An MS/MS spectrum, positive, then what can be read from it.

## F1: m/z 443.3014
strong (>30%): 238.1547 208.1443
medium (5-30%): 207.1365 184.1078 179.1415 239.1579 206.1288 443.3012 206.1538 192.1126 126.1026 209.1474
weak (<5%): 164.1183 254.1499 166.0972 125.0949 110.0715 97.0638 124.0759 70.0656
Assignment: Fragments with one fitting formula: 126.1026 C6H12N3+. Elutes at 4.8 min.

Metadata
Organism or sample type: Euphorbiaceae
MS platform: Q-Exactive Plus
Preparation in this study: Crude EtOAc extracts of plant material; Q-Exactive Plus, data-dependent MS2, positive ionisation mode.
Sample: setting: New Caledonia; extract: ethyl acetate; material: plant crude extract; method: Q-Exactive Plus, ddMS2, positive mode
Study: New Caledonian Euphorbiaceae part1
